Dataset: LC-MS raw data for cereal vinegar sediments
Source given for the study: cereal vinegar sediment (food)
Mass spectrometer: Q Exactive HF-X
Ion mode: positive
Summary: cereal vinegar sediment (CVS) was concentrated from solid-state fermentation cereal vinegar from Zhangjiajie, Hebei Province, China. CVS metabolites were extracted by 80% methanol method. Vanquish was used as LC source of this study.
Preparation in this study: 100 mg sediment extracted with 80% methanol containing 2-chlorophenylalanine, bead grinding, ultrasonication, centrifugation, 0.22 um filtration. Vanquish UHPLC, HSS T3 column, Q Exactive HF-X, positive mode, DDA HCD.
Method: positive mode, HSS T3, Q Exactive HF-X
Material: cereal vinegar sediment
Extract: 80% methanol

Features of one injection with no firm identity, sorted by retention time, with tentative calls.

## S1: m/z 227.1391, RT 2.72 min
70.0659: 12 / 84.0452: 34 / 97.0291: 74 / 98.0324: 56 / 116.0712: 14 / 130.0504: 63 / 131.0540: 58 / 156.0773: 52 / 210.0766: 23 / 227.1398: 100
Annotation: Tentative composition C11H19N2O3+. This ion alone may not settle the call.

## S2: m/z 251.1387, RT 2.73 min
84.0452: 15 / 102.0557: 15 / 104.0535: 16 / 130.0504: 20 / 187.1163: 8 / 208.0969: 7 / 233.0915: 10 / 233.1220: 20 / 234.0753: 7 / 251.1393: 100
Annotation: By mass alone: 130.0504 C5H8NO3+, 102.0557 C4H8NO2+, 84.0452 C4H6NO+. No confident formula. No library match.

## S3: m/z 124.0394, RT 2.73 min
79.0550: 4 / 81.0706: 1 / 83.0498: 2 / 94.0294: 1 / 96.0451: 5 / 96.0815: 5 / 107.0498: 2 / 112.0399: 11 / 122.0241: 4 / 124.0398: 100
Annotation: Likely formula C6H5NO2 ([M+H]+, ion C6H6NO2+). A better scan would help confirm this. Estimated probability 0.73.
Fragment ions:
  94.0294 C5H4NO+ loss of CH2O
  96.0451 C5H6NO+ loss of CO
  124.0398 C6H6NO2+ precursor

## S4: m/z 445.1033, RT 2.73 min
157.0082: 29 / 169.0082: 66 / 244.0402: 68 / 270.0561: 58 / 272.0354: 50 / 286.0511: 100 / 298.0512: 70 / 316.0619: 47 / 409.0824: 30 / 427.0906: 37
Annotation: Losses from the precursor: C5H7NO3 to 316.0619. No confident formula. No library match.

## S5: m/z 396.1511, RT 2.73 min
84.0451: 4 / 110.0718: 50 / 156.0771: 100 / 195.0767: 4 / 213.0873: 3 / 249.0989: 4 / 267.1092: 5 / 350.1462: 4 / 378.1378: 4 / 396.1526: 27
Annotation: Tentatively NC(CCC(=O)O)C(=O)NC(CCC(=O)O)C(=O)NC(Cc1cnc[nH]1)C(=O)O or a related isomer (C16H23N5O8, [M+H-H2O]+). Likely class: Polypeptides. Estimated probability 0.52.
Fragment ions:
  84.0451 C4H6NO+
  110.0718 C5H8N3+
  156.0771 C6H10N3O2+
  267.1092 C11H15N4O4+
  396.1526 C16H22N5O7+ precursor
Possible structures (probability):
  NC(CCC(=O)O)C(=O)NC(CCC(=O)O)C(=O)NC(Cc1cnc[nH]1)C(=O)O as [M+H-H2O]+ 0.30
  O=C(O)CCC(NC(=O)C1CCC(=O)N1)C(=O)NC(Cc1cnc[nH]1)C(=O)O as [M+H]+ (in silico) 0.09
  something else 0.61

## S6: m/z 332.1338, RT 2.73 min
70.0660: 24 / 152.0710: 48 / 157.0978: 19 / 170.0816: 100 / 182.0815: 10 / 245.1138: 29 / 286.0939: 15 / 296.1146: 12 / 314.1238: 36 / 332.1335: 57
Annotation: Losses from the precursor: H2O to 314.1238, C2H6O to 286.0939, C6H10O5 to 170.0816, C6H12O6 to 152.0710. By mass alone: 170.0816 C8H12NO3+, 157.0978 C7H13N2O2+, 152.0710 C8H10NO2+, 70.0660 C4H8N+. No confident formula. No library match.

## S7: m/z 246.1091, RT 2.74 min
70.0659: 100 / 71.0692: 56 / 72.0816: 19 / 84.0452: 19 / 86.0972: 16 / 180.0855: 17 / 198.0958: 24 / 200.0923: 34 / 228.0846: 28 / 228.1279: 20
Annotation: By mass alone: 86.0972 C5H12N+, 84.0452 C4H6NO+, 72.0816 C4H10N+, 70.0659 C4H8N+. No confident formula. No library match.

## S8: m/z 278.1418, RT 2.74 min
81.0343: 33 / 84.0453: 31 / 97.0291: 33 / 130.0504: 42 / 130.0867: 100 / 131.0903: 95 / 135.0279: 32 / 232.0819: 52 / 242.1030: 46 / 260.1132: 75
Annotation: By mass alone: 130.0867 C6H12NO2+, 130.0504 C5H8NO3+, 84.0453 C4H6NO+. No confident formula. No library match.

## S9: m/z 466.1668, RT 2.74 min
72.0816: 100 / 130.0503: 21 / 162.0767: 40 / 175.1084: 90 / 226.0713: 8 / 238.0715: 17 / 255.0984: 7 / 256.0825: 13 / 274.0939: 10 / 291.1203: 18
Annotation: By mass alone: 162.0767 C6H12NO4+, 130.0503 C5H8NO3+, 72.0816 C4H10N+. No confident formula. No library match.

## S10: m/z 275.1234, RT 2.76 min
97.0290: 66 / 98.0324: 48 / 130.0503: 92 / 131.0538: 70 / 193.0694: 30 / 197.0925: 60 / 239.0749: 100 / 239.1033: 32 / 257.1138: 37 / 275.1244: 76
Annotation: Tentative composition C11H19N2O6+. Estimated probability 0.75.
Fragment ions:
  97.0290 C5H5O2+
  130.0503 C5H8NO3+
  197.0925 C9H13N2O3+ loss of C2H6O3
  239.1033 C11H15N2O4+ loss of 2 H2O
  257.1138 C11H17N2O5+ loss of H2O
  275.1244 C11H19N2O6+ precursor

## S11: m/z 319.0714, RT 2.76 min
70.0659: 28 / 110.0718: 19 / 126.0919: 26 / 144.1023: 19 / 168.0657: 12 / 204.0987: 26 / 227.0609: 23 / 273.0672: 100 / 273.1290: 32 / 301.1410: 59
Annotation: Losses from the precursor: CH2O2 to 273.0672. By mass alone: 144.1023 C7H14NO2+, 126.0919 C7H12NO+, 110.0718 C5H8N3+, 70.0659 C4H8N+. No confident formula. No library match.

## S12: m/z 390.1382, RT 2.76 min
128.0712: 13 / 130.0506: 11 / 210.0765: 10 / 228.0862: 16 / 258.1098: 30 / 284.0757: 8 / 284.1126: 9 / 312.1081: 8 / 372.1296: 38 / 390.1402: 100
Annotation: Tentative composition C16H24NO10+. This ion alone may not settle the call. Estimated probability 0.59.
Fragment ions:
  128.0712 C6H10NO2+
  130.0506 C5H8NO3+
  210.0765 C10H12NO4+
  372.1296 C16H22NO9+ loss of H2O
  390.1402 C16H24NO10+ precursor

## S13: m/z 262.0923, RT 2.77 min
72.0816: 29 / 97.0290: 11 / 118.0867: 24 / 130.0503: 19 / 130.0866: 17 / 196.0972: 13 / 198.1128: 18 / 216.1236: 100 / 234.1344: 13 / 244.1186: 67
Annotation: The ion is C10H16NO7+. A better scan would help confirm this.

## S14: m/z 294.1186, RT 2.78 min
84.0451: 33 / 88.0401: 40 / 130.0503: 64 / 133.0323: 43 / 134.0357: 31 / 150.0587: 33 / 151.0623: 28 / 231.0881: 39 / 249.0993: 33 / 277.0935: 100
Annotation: Losses from the precursor: NH3 to 277.0935, CH3NO to 249.0993. By mass alone: 151.0623 C6H7N4O+, 130.0503 C5H8NO3+, 88.0401 C3H6NO2+, 84.0451 C4H6NO+. Formula candidates: C12H24NO3S2+ (score 0.14, explains 75%). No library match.

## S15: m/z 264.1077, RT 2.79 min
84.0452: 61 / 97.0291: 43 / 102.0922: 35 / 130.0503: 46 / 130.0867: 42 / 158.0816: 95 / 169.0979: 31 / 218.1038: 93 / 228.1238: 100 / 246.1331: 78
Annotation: Likely formula C10H17NO7 ([M+H]+, ion C10H18NO7+). Estimated probability 0.85.
Fragment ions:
  84.0452 C4H6NO+
  97.0291 C5H5O2+
  102.0922 C5H12NO+
  130.0503 C5H8NO3+
  130.0867 C6H12NO2+
  158.0816 C7H12NO3+
  218.1038 C9H16NO5+ loss of CH2O2

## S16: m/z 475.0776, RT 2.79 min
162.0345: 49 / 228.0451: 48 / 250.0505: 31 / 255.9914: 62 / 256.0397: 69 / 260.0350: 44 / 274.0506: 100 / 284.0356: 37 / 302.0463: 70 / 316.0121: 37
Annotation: Reads as iron adduct ion (FeC17H25NO11+). Estimated probability 0.61.

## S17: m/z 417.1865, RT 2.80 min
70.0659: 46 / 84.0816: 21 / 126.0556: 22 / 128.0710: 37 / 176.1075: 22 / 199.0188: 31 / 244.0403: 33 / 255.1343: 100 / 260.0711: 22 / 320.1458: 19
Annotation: Losses from the precursor: C6H10O5 to 255.1343. By mass alone: 128.0710 C6H10NO2+, 126.0556 C6H8NO2+, 84.0816 C5H10N+, 70.0659 C4H8N+. Formula candidates: C18H29N2O9+ (score 0.34, explains 68%). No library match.

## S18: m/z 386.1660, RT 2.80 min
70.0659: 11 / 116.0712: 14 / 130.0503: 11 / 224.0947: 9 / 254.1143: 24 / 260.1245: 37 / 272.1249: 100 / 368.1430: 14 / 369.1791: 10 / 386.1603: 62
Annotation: By mass alone: 130.0503 C5H8NO3+, 116.0712 C5H10NO2+, 70.0659 C4H8N+. No confident formula. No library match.

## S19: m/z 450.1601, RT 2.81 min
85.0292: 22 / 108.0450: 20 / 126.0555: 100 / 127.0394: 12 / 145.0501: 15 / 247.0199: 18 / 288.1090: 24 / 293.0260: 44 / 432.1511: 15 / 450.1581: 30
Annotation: Tentative composition C18H28NO12+. A better scan would help confirm this. Estimated probability 0.81.
Fragment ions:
  85.0292 C4H5O2+
  108.0450 C6H6NO+
  126.0555 C6H8NO2+
  127.0394 C6H7O3+
  145.0501 C6H9O4+
  288.1090 C12H18NO7+
  432.1511 C18H26NO11+ loss of H2O
  450.1581 C18H28NO12+ precursor

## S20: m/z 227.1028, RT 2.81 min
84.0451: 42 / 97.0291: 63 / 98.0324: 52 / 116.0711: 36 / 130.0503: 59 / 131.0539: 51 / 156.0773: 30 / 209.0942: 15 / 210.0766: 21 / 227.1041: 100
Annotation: Likely formula C10H14N2O4 ([M+H]+, ion C10H15N2O4+). Likely class: Carboxylic acids and derivatives. Estimated probability 0.86.
Fragment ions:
  84.0451 C4H6NO+
  97.0291 C5H5O2+
  116.0711 C5H10NO2+
  130.0503 C5H8NO3+ loss of C5H7NO
  210.0766 C10H12NO4+ loss of NH3
  227.1041 C10H15N2O4+ precursor

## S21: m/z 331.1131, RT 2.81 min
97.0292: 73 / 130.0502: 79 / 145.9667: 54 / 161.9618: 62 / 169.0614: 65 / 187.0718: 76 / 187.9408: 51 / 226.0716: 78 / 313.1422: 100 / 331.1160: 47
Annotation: Tentative composition C13H19N2O8+. Estimated probability 0.53.
Fragment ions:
  97.0292 C5H5O2+
  130.0502 C5H8NO3+
  169.0614 C7H9N2O3+
  187.0718 C7H11N2O4+
  226.0716 C10H12NO5+
  331.1160 C13H19N2O8+ precursor

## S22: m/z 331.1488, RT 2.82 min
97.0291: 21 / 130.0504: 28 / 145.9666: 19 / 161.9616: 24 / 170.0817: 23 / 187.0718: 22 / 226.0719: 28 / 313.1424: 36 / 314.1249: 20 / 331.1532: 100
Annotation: Losses from the precursor: NH3 to 314.1249. By mass alone: 170.0817 C8H12NO3+, 130.0504 C5H8NO3+, 97.0291 C5H5O2+. No confident formula. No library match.

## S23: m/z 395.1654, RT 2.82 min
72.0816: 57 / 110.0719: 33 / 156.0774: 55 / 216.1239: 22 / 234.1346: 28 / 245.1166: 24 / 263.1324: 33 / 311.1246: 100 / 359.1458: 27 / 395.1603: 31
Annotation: Likely formula C15H26N2O10 ([M+H]+, ion C15H27N2O10+). Estimated probability 0.89.
Fragment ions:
  72.0816 C4H10N+
  216.1239 C10H18NO4+
  234.1346 C10H20NO5+
  311.1246 C14H19N2O6+ loss of CH8O4
  359.1458 C15H23N2O8+ loss of 2 H2O
Possible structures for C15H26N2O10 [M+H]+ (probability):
  CC(C)C(NCC1(O)OCC(O)C(O)C1O)C(=O)NC(CC(=O)O)C(=O)O 0.14
  something else 0.86

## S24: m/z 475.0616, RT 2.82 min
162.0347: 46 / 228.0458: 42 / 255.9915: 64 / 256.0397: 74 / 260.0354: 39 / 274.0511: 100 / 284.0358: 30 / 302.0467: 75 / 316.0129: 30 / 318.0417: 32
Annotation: No confident formula. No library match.

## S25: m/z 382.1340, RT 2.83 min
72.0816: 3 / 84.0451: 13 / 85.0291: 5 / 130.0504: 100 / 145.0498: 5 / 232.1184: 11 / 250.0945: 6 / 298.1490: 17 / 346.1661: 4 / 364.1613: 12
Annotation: By mass alone: 130.0504 C5H8NO3+, 84.0451 C4H6NO+. No confident formula. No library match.

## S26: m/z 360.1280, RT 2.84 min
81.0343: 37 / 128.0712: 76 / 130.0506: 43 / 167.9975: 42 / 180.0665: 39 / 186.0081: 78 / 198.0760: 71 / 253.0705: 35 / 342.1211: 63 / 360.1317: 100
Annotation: Losses from the precursor: C6H10O5 to 198.0760, C6H12O6 to 180.0665. By mass alone: 130.0506 C5H8NO3+, 128.0712 C6H10NO2+, 81.0343 C5H5O+. No confident formula. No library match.

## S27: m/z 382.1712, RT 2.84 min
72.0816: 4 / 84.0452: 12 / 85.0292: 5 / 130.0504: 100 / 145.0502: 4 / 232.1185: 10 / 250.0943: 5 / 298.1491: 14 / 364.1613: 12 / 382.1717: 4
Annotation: Likely formula C15H27NO10 ([M+H]+, ion C15H28NO10+). Estimated probability 0.86.
Fragment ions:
  84.0452 C4H6NO+
  85.0292 C4H5O2+
  130.0504 C5H8NO3+
  145.0502 C6H9O4+
  232.1185 C10H18NO5+
  250.0943 C9H16NO7+
  364.1613 C15H26NO9+ loss of H2O
  382.1717 C15H28NO10+ precursor

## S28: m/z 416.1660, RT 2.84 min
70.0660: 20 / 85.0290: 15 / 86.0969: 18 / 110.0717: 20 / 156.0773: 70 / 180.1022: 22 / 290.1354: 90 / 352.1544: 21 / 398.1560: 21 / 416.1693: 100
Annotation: Tentative composition C17H26N3O9+. Estimated probability 0.72.
Fragment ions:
  70.0660 C4H8N+
  85.0290 C4H5O2+
  86.0969 C5H12N+
  110.0717 C5H8N3+
  156.0773 C6H10N3O2+
  180.1022 C10H14NO2+
  290.1354 C11H20N3O6+
  416.1693 C17H26N3O9+ precursor

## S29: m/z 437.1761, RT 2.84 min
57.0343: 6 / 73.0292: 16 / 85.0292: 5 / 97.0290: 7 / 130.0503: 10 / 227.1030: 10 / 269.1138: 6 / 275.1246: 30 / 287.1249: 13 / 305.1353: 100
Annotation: Likely formula C17H28N2O11 ([M+H]+, ion C17H29N2O11+). Estimated probability 0.72.
Fragment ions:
  57.0343 C3H5O+
  73.0292 C3H5O2+
  85.0292 C4H5O2+
  97.0290 C5H5O2+
  130.0503 C5H8NO3+
  227.1030 C10H15N2O4+
  269.1138 C12H17N2O5+
  275.1246 C11H19N2O6+
  287.1249 C12H19N2O6+
  305.1353 C12H21N2O7+

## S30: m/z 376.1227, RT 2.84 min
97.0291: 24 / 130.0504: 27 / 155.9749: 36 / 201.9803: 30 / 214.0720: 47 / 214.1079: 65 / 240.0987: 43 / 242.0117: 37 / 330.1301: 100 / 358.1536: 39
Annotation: Losses from the precursor: C6H10O5 to 214.0720. By mass alone: 130.0504 C5H8NO3+, 97.0291 C5H5O2+. No confident formula. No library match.

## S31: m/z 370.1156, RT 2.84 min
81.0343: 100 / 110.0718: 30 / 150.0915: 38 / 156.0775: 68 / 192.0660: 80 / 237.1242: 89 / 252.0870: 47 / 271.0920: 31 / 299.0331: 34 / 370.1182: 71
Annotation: By mass alone: 156.0775 C6H10N3O2+, 150.0915 C9H12NO+, 110.0718 C5H8N3+, 81.0343 C5H5O+. No confident formula. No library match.

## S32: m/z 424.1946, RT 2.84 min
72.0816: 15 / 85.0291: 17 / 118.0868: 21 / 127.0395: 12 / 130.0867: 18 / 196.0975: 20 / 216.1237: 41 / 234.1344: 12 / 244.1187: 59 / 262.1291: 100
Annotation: By mass alone: 130.0867 C6H12NO2+, 127.0395 C6H7O3+, 118.0868 C5H12NO2+, 85.0291 C4H5O2+, 72.0816 C4H10N+. No confident formula. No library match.

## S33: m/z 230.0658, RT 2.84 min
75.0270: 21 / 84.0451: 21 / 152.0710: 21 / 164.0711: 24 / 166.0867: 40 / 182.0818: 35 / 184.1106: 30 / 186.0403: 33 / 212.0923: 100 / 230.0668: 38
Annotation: Tentative composition C9H12NO6+.

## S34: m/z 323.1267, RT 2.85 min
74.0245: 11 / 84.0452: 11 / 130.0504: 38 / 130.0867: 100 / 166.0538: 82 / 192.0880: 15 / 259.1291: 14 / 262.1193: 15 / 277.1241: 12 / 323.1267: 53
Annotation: By mass alone: 130.0867 C6H12NO2+, 130.0504 C5H8NO3+, 84.0452 C4H6NO+, 74.0245 C2H4NO2+. Formula candidates: C12H23N2O6S+ (score 0.42, explains 68%). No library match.
